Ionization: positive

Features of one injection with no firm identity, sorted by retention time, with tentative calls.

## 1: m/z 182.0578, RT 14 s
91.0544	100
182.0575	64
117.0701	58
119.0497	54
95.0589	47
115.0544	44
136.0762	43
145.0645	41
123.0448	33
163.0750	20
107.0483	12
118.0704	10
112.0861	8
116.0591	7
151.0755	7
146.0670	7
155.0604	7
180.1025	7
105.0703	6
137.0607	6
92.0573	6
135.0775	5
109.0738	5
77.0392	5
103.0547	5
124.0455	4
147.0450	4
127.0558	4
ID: By mass alone: 137.0607 C8H9O2+, 123.0448 C7H7O2+, 117.0701 C9H9+, 115.0544 C9H7+, 105.0703 C8H9+, 103.0547 C8H7+, 91.0544 C7H7+, 77.0392 C6H5+. Possible markers: 91.0544 (benzyl or tropylium). Formula candidates: C5H13NO4P+ (score 0.13, explains 46%).

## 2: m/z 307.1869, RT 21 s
223.1434	100	C12H19N2O2+ loss of CH8O4
128.1074	79	C7H14NO+
84.0807	33	C5H10N+
164.9837	32
164.1065	28	C10H14NO+
166.0868	23	C9H12NO2+
86.0968	21	C5H12N+
176.1055	16
253.1531	13	C13H21N2O3+ loss of 3 H2O
196.9888	12
126.0920	12	C7H12NO+
145.1364	12
116.9627	11
130.0829	11
224.1534	11	C12H20N2O2+•
195.0714	11
98.0981	10
146.9751	10
288.1450	10
127.0412	9
214.9981	9
157.1333	9	C8H17N2O+
140.0715	8	C7H10NO2+
217.0443	8
129.1103	8
100.0774	8
112.0777	8
123.0492	7
ID: Likely formula C13H26N2O6 ([M+H]+, ion C13H27N2O6+). A better scan would help confirm this.
Structure candidates for C13H26N2O6 [M+H]+, most likely first: 0.14 CC(=O)NCCCCCNCC(=O)C(O)C(O)C(O)CO (in silico) | 0.05 CC(=O)NCCCCCNC(C=O)C(O)C(O)C(O)CO (in silico) | 0.81 something else

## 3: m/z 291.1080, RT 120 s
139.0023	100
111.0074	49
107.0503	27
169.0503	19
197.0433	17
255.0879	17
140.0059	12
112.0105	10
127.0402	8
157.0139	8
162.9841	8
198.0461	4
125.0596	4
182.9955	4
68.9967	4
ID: Precursor loses 2 H2O to 255.0879. Formula candidates: C12H19O8+ (score 0.72, explains 63%). If right, neutral C12H18O8, [M+H]+. Assuming C12H19O8+: fragment formulas: 255.0879 C12H15O6+, 197.0433 C9H9O5+, 169.0503 C8H9O4+, 157.0139 C6H5O5+, 125.0596 C7H9O2+, 111.0074 C5H3O3+.

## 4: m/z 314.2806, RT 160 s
128.1065	100	C7H14NO+
156.1385	81	C9H18NO+
314.2804	24	C17H36N3O2+ precursor
142.1214	12
120.0808	11	C8H10N+
100.0774	11
154.0874	11
170.1531	10	C10H20NO+
123.0453	10
202.1065	9
99.0796	9	C6H11O+
181.0834	9
133.0640	8	C9H9O+
84.0809	8	C5H10N+
81.0711	8
151.0754	8	C9H11O2+
270.2013	7
126.0899	7
145.0489	7
189.0802	6
170.0792	6
212.0916	6
139.0066	5
181.0474	5
244.2384	5	C13H30N3O+ loss of C4H6O
ID: Tentative composition C17H36N3O2+.

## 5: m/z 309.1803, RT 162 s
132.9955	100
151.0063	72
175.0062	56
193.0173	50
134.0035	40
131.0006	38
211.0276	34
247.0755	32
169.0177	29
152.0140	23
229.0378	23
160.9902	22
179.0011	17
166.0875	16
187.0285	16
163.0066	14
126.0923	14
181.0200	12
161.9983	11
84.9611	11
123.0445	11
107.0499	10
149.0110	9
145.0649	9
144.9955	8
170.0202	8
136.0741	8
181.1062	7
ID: By mass alone: 126.0923 C7H12NO+, 123.0445 C7H7O2+, 107.0499 C7H7O+.

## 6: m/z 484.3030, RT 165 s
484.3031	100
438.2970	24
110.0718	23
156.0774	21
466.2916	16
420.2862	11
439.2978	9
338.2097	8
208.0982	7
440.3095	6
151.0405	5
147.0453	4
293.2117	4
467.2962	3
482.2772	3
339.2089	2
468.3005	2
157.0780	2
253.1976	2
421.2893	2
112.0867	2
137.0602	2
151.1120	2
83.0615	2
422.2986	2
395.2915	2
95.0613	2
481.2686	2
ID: Precursor loses H2O to 466.2916, CH2O2 to 438.2970, CH2O2 + H2O to 420.2862. By mass alone: 151.1120 C10H15O+, 95.0613 C5H7N2+.

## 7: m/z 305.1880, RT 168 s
180.1030	100	C10H14NO2+
122.0610	49	C7H8NO+
138.0931	44
150.0562	30
124.0764	23	C7H10NO+
166.0874	22
230.1206	19
202.1250	17
164.0714	16	C9H10NO2+
245.1665	15
244.1356	15
108.0807	14	C7H10N+
120.0813	13	C8H10N+
108.0451	13	C6H6NO+
140.1092	12
95.0866	12
272.1303	11
136.0758	11	C8H10NO+
289.1564	10	C16H21N2O3+ loss of CH4
160.0755	9	C10H10NO+
121.0894	9
216.1384	8	C14H18NO+ loss of C3H7NO2
94.0656	7	C6H8N+
174.0938	7
216.1032	7	C13H14NO2+ loss of C4H11NO
181.1093	7
97.0661	6
162.0945	6
ID: Tentative composition C17H25N2O3+. A better scan would help confirm this.

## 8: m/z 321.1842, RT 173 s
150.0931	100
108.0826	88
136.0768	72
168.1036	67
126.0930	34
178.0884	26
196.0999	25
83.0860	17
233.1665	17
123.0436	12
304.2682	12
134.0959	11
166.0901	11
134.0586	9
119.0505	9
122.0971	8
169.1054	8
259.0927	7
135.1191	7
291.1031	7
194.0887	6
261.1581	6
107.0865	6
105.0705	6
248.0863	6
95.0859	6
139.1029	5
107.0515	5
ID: By mass alone: 134.0959 C9H12N+, 122.0971 C8H12N+, 107.0865 C8H11+, 105.0705 C8H9+, 95.0859 C7H11+, 83.0860 C6H11+.

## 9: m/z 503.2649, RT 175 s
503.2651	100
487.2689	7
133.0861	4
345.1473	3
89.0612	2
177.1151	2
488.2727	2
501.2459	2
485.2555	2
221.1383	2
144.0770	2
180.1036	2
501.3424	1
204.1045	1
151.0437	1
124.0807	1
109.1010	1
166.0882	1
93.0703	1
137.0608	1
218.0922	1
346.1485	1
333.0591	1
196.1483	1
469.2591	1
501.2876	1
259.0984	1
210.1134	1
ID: Precursor loses H2O to 485.2555. By mass alone: 109.1010 C8H13+, 93.0703 C7H9+.

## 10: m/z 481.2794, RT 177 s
315.2320	100	C21H31O2+
243.1381	75	C16H19O2+
309.1848	66
385.2382	64	C24H33O4+ loss of C2H8O4
187.1480	63	C14H19+
173.1328	60	C13H17+
375.2517	59	C23H35O4+
339.2315	58	C23H31O2+
145.1013	57	C11H13+
171.1160	56	C13H15+
161.1324	53	C12H17+
233.1541	52	C15H21O2+
297.2202	44	C21H29O+
197.1329	44	C15H17+
227.1432	44	C16H19O+
369.2057	43	C23H29O4+
325.2156	43
273.1830	43
323.2007	43
159.1171	42	C12H15+
327.1961	42
351.1955	39	C23H27O3+
157.1011	39	C12H13+
245.1543	38	C16H21O2+
237.1648	37	C18H21+
281.1902	36
341.2106	36
357.2426	35	C23H33O3+
ID: Tentative composition C26H41O8+.

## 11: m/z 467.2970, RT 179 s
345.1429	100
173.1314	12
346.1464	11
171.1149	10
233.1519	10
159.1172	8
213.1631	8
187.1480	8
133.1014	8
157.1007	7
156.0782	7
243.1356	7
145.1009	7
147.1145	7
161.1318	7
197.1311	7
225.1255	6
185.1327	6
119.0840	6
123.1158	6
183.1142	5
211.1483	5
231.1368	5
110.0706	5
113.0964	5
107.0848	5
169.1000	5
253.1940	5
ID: By mass alone: 161.1318 C12H17+, 159.1172 C12H15+, 157.1007 C12H13+, 145.1009 C11H13+, 133.1014 C10H13+, 110.0706 C5H8N3+.

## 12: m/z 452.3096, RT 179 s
452.3087	100	C24H42N3O5+ precursor
110.0703	57	C5H8N3+
156.0759	48	C6H10N3O2+
406.3046	35	C23H40N3O3+ loss of CH2O2
431.3320	22
407.3051	10
337.1400	7
432.3331	6
294.1786	5
450.2914	5
112.0862	4	C5H10N3+
325.1511	4
139.1121	4	C9H15O+
408.3143	4
121.1012	4	C9H13+
95.0832	4
95.0613	4	C5H7N2+
388.2960	4	C23H38N3O2+ loss of CH2O2 + H2O
404.2860	4
111.0739	3
197.1293	3	C10H17N2O2+
180.1001	3
161.1308	3
93.0684	3
109.1007	3	C8H13+
80.0550	2
147.1144	2
99.0836	2
ID: Likely formula C24H41N3O5 ([M+H]+, ion C24H42N3O5+).
Structure candidates for C24H41N3O5 [M+H]+, most likely first: 0.12 O=C(O)CCCCCCCCCCCCCCCCC(=O)NC(Cc1cnc[nH]1)C(=O)O (in silico) | 0.04 O=C(CCCCCCCC1OC1CCCCCCCCO)NC(Cc1cnc[nH]1)C(=O)O (in silico) | 0.84 something else

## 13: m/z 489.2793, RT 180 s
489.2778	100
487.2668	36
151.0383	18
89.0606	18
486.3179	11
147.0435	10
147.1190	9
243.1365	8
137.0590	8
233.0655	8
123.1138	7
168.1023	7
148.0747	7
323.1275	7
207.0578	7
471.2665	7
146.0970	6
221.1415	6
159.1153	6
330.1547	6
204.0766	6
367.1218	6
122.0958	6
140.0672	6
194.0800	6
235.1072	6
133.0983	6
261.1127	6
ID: Precursor loses H2O to 471.2665. By mass alone: 146.0970 C10H12N+, 122.0958 C8H12N+, 89.0606 C4H9O2+. Possible markers: 89.0606 (polyethylene glycol unit).

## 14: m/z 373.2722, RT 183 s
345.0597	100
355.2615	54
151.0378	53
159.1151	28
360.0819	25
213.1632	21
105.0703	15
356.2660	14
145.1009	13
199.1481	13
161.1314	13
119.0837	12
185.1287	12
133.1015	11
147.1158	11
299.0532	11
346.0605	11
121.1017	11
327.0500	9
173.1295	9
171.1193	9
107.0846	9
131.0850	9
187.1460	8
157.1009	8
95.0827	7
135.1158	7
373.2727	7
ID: Tentative composition C24H37O3+.

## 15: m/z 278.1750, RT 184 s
168.1385	100	C10H18NO+ (piece *CCCCC(=O)N1CCCCC1)
86.0968	91	C5H12N+ (piece *N1CCCCC1)
278.1750	90	C16H24NO3+ precursor
112.0757	87	C6H10NO+ (piece *C(=O)N1CCCCC1)
149.0594	81	C9H9O2+
123.0441	64	C7H7O2+ (piece *Cc1ccc(O)c(O)c1)
131.0487	62	C9H7O+
193.0855	23	C11H13O3+ (piece *C(=O)CCCCc1ccc(O)c(O)c1)
147.0797	15	C10H11O+
133.0650	14	C9H9O+
103.0542	13	C8H7+
260.1638	12	C16H22NO2+ loss of H2O
69.0702	12	C5H9+
219.1739	9	C15H23O+ loss of CHNO2
150.0628	8
87.0995	8
169.1426	7
132.0523	7
107.0487	7	C7H7O+ hydroxybenzyl
113.0777	6
127.0997	5
119.0847	5	C9H11+
137.0597	5	C8H9O2+ (piece *CCc1ccc(O)c(O)c1)
124.0479	4
165.0947	4
91.0539	4
203.1459	4
154.1236	3
ID: Likely O=C(CCCCc1ccc(O)c(O)c1)N1CCCCC1 (C16H23NO3, [M+H]+).
Structure candidates for C16H23NO3 [M+H]+, most likely first: 0.75 O=C(CCCCc1ccc(O)c(O)c1)N1CCCCC1 | 0.25 something else
